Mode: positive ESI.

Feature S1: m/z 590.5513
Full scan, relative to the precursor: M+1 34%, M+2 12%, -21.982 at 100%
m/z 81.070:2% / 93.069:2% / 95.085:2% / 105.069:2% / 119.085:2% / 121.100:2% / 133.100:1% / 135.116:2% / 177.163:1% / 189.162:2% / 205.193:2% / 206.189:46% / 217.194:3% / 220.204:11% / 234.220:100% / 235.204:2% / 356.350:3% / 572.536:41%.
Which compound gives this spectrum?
A weak lead: Cer 38:3;O2, C38H71NO3, [M+H]+. Estimated probability 0.65. tR 12.2 min. Energy setting: 27.
Fragment ions: 206.189 C14H24N+; 220.204 C15H26N+; 234.220 C16H28N+; 572.536 C38H70NO2+ (H2O lost)

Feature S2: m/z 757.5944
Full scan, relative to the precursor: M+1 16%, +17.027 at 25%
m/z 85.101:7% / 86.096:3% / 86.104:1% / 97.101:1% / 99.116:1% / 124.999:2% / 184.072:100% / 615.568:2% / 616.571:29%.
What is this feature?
Ion formula C43H83NO7P+; adduct and structure open. The selected precursor is its M+1 isotope peak. Estimated probability 0.93. tR 12.3 min. Energy setting: 27.

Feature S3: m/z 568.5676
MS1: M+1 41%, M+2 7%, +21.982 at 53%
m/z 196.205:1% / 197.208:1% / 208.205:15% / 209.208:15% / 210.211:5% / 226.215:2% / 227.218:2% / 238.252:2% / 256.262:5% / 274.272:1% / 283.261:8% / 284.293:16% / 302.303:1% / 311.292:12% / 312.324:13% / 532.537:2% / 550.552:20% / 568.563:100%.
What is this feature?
Probably Cer 36:0;O2, C36H73NO3, as [M+H]+. Estimated probability 0.71. tR 12.3 min. Energy setting: 27.
Fragment ions: 196.205 C13H26N+; 208.205 C14H26N+; 226.215 C14H28NO+; 238.252 C16H32N+; 256.262 C16H34NO+; 274.272 C16H36NO2+; 283.261 C18H35O2+; 284.293 C18H38NO+; 311.292 C20H39O2+; 312.324 C20H42NO+; 550.552 C36H72NO2+ (H2O lost); 568.563 precursor

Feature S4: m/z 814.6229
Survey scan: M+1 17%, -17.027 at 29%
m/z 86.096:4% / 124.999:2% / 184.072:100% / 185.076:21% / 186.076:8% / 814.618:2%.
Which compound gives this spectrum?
Probably PC 38:3, C46H86NO8P, as [M+H]+. The selected precursor is its M+2 isotope peak. Estimated probability 0.76. tR 12.3 min. Energy setting: 27.

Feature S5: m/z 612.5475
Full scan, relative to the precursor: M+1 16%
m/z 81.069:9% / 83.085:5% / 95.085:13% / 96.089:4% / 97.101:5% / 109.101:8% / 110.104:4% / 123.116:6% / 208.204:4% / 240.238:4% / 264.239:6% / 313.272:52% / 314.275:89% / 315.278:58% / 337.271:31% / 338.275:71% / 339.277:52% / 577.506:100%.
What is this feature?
Ion formula probably C37H72NO5+. The selected precursor is its M+2 isotope peak. Estimated probability 0.78. tR 12.3 min. Energy setting: 27.

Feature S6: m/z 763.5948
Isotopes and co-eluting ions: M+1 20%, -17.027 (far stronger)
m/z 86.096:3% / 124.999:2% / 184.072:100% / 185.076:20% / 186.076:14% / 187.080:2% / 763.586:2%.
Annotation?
Ion formula probably C41H84N2O8P+. Estimated probability 0.68. tR 12.3 min. Energy setting: 27.
Fragment ions: 184.072 C5H15NO4P+; 763.586 precursor

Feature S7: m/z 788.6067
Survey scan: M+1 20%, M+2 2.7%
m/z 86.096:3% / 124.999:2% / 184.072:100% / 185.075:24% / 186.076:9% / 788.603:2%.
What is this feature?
Ion formula probably C44H85NO8P+. The selected precursor is its M+2 isotope peak. Estimated probability 0.76. tR 12.3 min. Energy setting: 27.

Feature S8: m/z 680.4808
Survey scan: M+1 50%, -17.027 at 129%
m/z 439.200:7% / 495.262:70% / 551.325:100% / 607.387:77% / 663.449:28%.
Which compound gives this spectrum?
Likely Tris(2,4-di-tert-butylphenyl)phosphate, CC(C)(C)c1ccc(OP(=O)(Oc2ccc(C(C)(C)C)cc2C(C)(C)C)Oc2ccc(C(C)(C)C)cc2C(C)(C)C)c(C(C)(C)C)c1 or a close isomer (C42H63O4P, [M+NH4]+). Estimated probability 0.76. tR 12.3 min. Energy setting: 27.
Chance of each structure for C42H63O4P [M+NH4]+: Tris(2,4-di-tert-butylphenyl)phosphate, CC(C)(C)c1ccc(OP(=O)(Oc2ccc(C(C)(C)C)cc2C(C)(C)C)Oc2ccc(C(C)(C)C)cc2C(C)(C)C)c(C(C)(C)C)c1: 0.35; tris(3,5-ditert-butylphenyl) phosphate, CC(C)(C)c1cc(OP(=O)(Oc2cc(C(C)(C)C)cc(C(C)(C)C)c2)Oc2cc(C(C)(C)C)cc(C(C)(C)C)c2)cc(C(C)(C)C)c1: 0.04; none of these: 0.61
Fragment ions: 439.200 C26H32O4P+; 495.262 C30H40O4P+; 551.325 C34H48O4P+; 607.387 C38H56O4P+ (C4H11N lost); 663.449 C42H64O4P+ (NH3 lost)

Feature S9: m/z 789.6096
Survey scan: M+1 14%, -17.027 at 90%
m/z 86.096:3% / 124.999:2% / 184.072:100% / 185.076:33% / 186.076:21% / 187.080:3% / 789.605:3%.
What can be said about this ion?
Ion formula probably C43H86N2O8P+. tR 12.3 min. Energy setting: 27.
Fragment ions: 184.072 C5H15NO4P+; 789.605 precursor

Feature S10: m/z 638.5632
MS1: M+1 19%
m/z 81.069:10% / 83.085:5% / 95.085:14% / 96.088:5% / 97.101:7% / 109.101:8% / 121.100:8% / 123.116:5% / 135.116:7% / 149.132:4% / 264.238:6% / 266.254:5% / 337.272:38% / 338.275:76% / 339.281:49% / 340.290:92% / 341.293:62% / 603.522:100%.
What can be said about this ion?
Ion formula C39H74NO5+; adduct and structure open. Likely class: Glycerolipids. The selected precursor is its M+2 isotope peak. Estimated probability 0.93. tR 12.3 min. Energy setting: 27.

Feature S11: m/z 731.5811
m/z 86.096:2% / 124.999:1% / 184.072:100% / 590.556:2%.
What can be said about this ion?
Ion formula probably C41H81NO7P+. The selected precursor is its M+1 isotope peak. Estimated probability 0.77. The spectrum may be mixed. tR 12.3 min. Energy setting: 27.

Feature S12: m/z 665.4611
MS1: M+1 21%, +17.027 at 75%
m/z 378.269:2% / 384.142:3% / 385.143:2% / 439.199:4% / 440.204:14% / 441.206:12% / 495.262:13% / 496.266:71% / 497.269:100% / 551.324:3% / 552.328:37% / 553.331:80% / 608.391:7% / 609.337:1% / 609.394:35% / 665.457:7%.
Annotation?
Ion formula probably C42H64O4P+. The selected precursor is its M+2 isotope peak. tR 12.3 min. Energy setting: 27.

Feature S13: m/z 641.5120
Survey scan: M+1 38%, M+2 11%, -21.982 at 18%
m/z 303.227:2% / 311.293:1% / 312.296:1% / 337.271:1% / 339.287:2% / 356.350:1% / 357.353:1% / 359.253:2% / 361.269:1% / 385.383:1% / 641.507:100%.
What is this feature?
Ion formula probably C39H70NaO5+. tR 12.3 min. Energy setting: 27.
Fragment ions: 303.227 C18H32NaO2+; 311.293 C20H39O2+; 385.383 C28H49+; 641.507 precursor

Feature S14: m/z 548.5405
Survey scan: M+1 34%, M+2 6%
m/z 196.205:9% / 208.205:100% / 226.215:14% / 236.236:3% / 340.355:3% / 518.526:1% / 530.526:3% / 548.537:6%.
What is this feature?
A weak lead: Cer 36:1;O2, C36H71NO3, [M+H-H2O]+. Estimated probability 0.63. tR 12.3 min. Energy setting: 27.
Fragment ions: 196.205 C13H26N+; 208.205 C14H26N+; 226.215 C14H28NO+; 548.537 precursor

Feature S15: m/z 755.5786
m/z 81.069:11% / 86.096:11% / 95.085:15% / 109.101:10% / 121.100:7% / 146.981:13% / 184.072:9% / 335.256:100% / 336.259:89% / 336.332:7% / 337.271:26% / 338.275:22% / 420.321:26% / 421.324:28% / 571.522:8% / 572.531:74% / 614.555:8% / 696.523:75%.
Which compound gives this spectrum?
Ion formula C43H81NO7P+; adduct and structure open. The selected precursor is its M+1 isotope peak. Estimated probability 0.94. tR 12.3 min. Energy setting: 27.

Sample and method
Organism or sample type: Helicoverpa armigera
Acquired on: Thermo Fusion Tribrid Orbitrap
Treatment: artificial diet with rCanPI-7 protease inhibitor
Time: early response (0.5-6 h)
Method: positive mode
Medium: artificial diet
Material: whole larvae
Run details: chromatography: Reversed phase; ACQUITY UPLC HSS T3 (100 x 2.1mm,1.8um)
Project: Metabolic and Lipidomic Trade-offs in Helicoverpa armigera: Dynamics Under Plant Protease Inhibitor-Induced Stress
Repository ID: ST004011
